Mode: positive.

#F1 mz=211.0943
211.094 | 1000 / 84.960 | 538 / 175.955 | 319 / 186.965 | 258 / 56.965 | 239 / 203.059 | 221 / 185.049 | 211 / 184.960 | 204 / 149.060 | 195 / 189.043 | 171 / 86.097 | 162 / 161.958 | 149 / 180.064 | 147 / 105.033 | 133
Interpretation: Formula: undetermined. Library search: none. Eluted at 1.1 min.

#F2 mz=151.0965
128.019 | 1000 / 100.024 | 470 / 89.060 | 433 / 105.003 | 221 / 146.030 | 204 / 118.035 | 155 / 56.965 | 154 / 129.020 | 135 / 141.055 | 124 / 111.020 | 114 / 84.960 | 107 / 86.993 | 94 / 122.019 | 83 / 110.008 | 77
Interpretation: C6H15O4+; most likely C6H14O4 as [M+H]+. No structure assigned. Much of the strong signal is not assigned to this ion. Eluted at 1.1 min.

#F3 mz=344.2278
87.044 | 1000 C4H7O2+ / 89.060 | 474 C4H9O2+ / 175.097 | 394 C8H15O4+ / 133.086 | 298 / 263.149 | 134 C12H23O6+ (C2H11NO2 lost) / 327.201 | 130 C14H31O8+ (NH3 lost) / 131.070 | 85 C6H11O3+ / 177.112 | 84 C8H17O4+ / 232.928 | 80 / 250.937 | 37 / 157.086 | 32
Interpretation: Tentatively heptaethylene glycol, OCCOCCOCCOCCOCCOCCOCCO (C14H30O8, [M+NH4]+). Likely class: Organooxygen compounds. Estimated probability 0.61. Eluted at 1.0 min.
Ranked candidates for C14H30O8 [M+NH4]+: heptaethylene glycol, OCCOCCOCCOCCOCCOCCOCCO (61%); not listed (39%)

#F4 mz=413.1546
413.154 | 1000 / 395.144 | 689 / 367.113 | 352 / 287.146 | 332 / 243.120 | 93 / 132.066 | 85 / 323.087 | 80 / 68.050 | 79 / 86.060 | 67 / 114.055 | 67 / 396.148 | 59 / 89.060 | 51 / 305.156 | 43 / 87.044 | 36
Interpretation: Mass differences fit H2O to 395.144, C2H6O to 367.113. Fragments with one fitting formula: 132.066 C5H10NO3+, 114.055 C5H8NO2+, 89.060 C4H9O2+, 87.044 C4H7O2+, 86.060 C4H8NO+, 68.050 C4H6N+. Formula: undetermined. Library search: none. Eluted at 1.2 min.

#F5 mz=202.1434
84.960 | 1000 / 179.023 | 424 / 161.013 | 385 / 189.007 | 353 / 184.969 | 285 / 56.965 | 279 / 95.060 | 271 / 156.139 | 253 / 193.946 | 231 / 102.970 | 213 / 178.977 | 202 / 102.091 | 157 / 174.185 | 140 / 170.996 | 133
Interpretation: Ion formula probably C10H20NO3+. Much of the strong signal is not assigned to this ion. Eluted at 1.1 min.

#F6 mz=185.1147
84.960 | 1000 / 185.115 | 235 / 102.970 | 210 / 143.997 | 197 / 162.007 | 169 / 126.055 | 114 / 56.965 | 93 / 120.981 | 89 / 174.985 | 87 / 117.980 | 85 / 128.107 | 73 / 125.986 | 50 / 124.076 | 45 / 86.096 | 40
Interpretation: Composition C8H18NaO3+; not identified further. This ion alone may not settle the call. Much of the strong signal is not assigned to this ion. Eluted at 1.1 min.

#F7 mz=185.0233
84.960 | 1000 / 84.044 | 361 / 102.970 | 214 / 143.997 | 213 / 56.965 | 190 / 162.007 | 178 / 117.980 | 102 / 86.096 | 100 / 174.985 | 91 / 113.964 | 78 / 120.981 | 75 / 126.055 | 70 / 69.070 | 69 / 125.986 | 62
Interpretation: Probably not a sample metabolite as such: calcium adduct ion, CaC5H9N2O3+. Estimated probability 0.68. Eluted at 1.0 min.

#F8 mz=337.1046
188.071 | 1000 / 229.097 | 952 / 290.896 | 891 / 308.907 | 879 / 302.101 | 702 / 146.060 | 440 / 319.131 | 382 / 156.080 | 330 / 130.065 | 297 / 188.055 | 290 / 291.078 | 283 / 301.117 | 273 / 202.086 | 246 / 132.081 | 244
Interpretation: Reads as metal adduct ion. Estimated probability 0.52. Eluted at 1.0 min.

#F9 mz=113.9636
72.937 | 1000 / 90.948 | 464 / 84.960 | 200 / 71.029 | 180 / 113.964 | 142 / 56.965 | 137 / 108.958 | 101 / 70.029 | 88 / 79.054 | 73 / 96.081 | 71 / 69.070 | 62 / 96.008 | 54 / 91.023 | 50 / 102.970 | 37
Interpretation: Probably not a sample metabolite as such: iron adduct ion, FeC2H4NO+. Estimated probability 0.97. Eluted at 1.2 min.

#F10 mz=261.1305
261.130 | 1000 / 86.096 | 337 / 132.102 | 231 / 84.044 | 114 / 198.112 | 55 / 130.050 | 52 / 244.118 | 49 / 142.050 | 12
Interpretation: Fragments with one fitting formula: 132.102 C6H14NO2+, 86.096 C5H12N+, 84.044 C4H6NO+. Formula: undetermined. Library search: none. Eluted at 1.0 min.

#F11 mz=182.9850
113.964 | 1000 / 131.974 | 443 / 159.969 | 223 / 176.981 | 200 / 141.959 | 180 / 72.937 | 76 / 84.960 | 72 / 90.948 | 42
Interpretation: Reads as inorganic or metal-containing ion. Estimated probability 0.80. Eluted at 1.2 min.

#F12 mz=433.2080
290.113 | 1000 C14H16N3O4+ / 187.087 | 683 C11H11N2O+ / 302.113 | 525 C15H16N3O4+ / 86.096 | 486 C5H12N+ / 169.076 | 428 C11H9N2+ / 415.198 | 411 C21H27N4O5+ (H2O lost) / 197.071 | 350 C12H9N2O+ / 171.092 | 341 C11H11N2+ / 358.176 | 325 C19H24N3O4+ (C2H5NO2 lost) / 157.076 | 278 C10H9N2+ / 89.060 | 209 / 130.065 | 161 C9H8N+ / 299.138 | 161 C17H19N2O3+ / 98.096 | 154 C6H12N+
Interpretation: Ion formula probably C21H29N4O6+. Estimated probability 0.69. Eluted at 1.1 min.
Ranked candidates for C21H28N4O6 [M+H]+: CC(C)CC(N)C(=O)NC(Cc1c[nH]c2ccccc12)C(=O)NC(CC(=O)O)C(=O)O (11%); CCC(C)C(N)C(=O)NC(Cc1c[nH]c2ccccc12)C(=O)NC(CC(=O)O)C(=O)O (7%); not listed (82%)

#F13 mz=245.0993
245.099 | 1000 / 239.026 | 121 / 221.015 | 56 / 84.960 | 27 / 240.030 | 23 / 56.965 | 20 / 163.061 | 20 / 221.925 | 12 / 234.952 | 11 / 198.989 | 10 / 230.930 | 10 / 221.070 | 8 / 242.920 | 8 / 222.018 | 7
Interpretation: Ion formula probably C9H18NaO6+. This ion alone may not settle the call. Eluted at 1.2 min.

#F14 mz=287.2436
100.076 | 1000 C5H10NO+ / 171.149 | 971 C9H19N2O+ / 265.041 | 767 / 121.065 | 667 C8H9O+ / 247.031 | 454 / 87.044 | 401 C4H7O2+ / 89.060 | 288 / 133.086 | 211 / 287.243 | 203 C14H31N4O2+ (precursor) / 131.070 | 196 / 207.123 | 172 / 195.123 | 163 / 283.052 | 158 / 121.086 | 119
Interpretation: C14H31N4O2+; most likely C14H30N4O2 as [M+H]+. No structure assigned. A better scan would help confirm this. Estimated probability 0.90. Eluted at 1.1 min.
Ranked candidates for C14H30N4O2 [M+H]+: N1,N12-Diacetylspermine, CC(=O)NCCCNCCCCNCCCNC(C)=O (37%); CC(=O)N(CCCN)CCCCN(CCCN)C(C)=O (3%); not listed (60%)

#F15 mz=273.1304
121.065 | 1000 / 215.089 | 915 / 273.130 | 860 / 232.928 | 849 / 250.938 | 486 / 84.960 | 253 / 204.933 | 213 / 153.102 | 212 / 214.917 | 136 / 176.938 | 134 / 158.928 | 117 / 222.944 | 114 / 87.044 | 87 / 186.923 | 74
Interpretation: Reads as inorganic or metal-containing ion. A better scan would help confirm this. Estimated probability 0.78. Eluted at 1.1 min.

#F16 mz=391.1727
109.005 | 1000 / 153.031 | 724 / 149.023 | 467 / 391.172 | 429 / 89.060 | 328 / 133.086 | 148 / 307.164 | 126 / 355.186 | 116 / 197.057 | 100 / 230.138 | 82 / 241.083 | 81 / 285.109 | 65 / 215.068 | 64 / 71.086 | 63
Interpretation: Fragments with one fitting formula: 89.060 C4H9O2+, 71.086 C5H11+. Formula: undetermined. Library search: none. Eluted at 1.2 min.

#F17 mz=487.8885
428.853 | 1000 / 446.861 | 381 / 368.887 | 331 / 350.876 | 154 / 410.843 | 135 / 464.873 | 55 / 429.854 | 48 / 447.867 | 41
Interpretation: Reads as inorganic or metal-containing ion. Estimated probability 0.80. Eluted at 1.1 min.

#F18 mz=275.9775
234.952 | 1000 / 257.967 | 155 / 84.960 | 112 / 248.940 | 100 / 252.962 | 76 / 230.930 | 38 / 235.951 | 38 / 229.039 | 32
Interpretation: Reads as inorganic or metal-containing ion. Estimated probability 0.80. Eluted at 1.1 min.

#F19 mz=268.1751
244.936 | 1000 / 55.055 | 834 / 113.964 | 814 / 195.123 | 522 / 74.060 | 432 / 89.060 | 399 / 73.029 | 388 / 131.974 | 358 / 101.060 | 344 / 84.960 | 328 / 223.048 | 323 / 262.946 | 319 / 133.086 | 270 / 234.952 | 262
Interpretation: Ion formula probably C11H26NO6+. This ion alone may not settle the call. Eluted at 1.1 min.

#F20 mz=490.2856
283.175 | 1000 C12H27O7+ / 89.060 | 792 C4H9O2+ / 133.086 | 550 / 177.112 | 194 C8H17O4+ / 284.178 | 53 / 490.286 | 44 C20H44NO12+ (precursor) / 195.123 | 38 / 239.149 | 35
Interpretation: Ion formula probably C20H44NO12+. This ion alone may not settle the call. Estimated probability 0.72. Eluted at 1.2 min.

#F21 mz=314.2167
89.060 | 1000 C4H9O2+ / 151.096 | 678 C6H15O4+ / 163.097 | 491 C7H15O4+ / 149.060 | 413 C9H9O2+ / 133.086 | 378 / 87.044 | 314 C4H7O2+ / 103.039 | 310 C4H7O3+ / 129.055 | 227 C6H9O3+ / 177.112 | 210 / 279.143 | 203 / 240.018 | 196 / 258.028 | 168 / 85.029 | 149 C4H5O2+ / 261.133 | 129
Interpretation: Ion formula probably C13H32NO7+. Estimated probability 0.62. Eluted at 1.2 min.

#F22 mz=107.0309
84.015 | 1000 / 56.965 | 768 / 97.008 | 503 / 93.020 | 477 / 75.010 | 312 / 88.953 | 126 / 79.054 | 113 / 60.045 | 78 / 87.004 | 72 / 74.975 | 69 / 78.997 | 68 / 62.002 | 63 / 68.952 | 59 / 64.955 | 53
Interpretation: Formula: undetermined. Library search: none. Eluted at 1.1 min.

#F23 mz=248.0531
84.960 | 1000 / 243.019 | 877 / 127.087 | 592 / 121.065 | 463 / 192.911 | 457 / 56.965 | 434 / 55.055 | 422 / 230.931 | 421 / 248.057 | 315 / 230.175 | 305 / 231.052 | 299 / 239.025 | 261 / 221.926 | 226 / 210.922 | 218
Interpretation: Fragments with one fitting formula: 121.065 C8H9O+, 55.055 C4H7+. Formula: undetermined. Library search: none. Eluted at 1.0 min.

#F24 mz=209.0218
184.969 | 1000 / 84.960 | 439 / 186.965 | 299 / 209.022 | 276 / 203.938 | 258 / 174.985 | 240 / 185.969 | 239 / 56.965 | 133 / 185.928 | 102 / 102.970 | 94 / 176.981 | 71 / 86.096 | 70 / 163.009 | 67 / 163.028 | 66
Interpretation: Reads as inorganic or metal-containing ion. Estimated probability 0.65. Eluted at 1.1 min.

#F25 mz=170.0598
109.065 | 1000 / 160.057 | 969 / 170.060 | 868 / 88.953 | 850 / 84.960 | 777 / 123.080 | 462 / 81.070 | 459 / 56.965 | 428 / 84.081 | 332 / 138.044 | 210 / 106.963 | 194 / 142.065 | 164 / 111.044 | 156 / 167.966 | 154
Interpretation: Ion formula probably C11H8NO+. A better scan would help confirm this. Much of the strong signal is not assigned to this ion. Eluted at 1.0 min.

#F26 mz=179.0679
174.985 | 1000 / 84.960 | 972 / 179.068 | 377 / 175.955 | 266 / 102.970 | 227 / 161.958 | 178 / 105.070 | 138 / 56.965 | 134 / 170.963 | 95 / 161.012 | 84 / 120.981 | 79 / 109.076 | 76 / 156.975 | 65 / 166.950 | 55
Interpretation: Composition C8H12NaO3+; not identified further. This ion alone may not settle the call. Much of the strong signal is not assigned to this ion. Eluted at 1.1 min.

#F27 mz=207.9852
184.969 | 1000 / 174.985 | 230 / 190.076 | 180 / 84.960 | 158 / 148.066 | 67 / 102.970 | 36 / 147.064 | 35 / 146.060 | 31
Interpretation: Reads as inorganic or metal-containing ion. Estimated probability 0.80. Eluted at 1.0 min.

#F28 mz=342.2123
89.060 | 1000 C4H9O2+ / 279.143 | 974 C12H23O7+ (C2H9NO lost) / 129.055 | 635 C6H9O3+ / 177.112 | 482 C8H17O4+ / 133.086 | 479 / 103.039 | 467 C4H7O3+ / 261.133 | 367 C12H21O6+ (C2H11NO2 lost) / 314.881 | 353 / 297.153 | 219 C12H25O8+ (C2H7N lost) / 87.044 | 217 C4H7O2+ / 332.892 | 154 / 173.081 | 154 C8H13O4+ / 85.029 | 147 C4H5O2+ / 259.114 | 123
Interpretation: C14H32NO8+; most likely C14H28O8 as [M+NH4]+. No structure assigned. A better scan would help confirm this. Estimated probability 0.87. Eluted at 1.2 min.

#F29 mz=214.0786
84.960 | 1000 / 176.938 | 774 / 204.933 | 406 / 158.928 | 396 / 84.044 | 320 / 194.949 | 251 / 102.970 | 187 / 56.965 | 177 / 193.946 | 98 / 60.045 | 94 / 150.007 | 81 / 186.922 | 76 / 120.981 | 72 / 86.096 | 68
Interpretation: Fragments with one fitting formula: 84.044 C4H6NO+, 60.045 C2H6NO+. Formula: undetermined. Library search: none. Eluted at 1.0 min.

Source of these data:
Organism: Homo sapiens
MS platform: Q Exactive
Study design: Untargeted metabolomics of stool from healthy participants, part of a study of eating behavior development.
Material: stool
Clinical group: healthy
Method: C18 RP-UHPLC, Q Exactive, positive mode
Extract: ethanol-water (9:1)
Title: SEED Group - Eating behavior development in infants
Keywords: Metabolomics
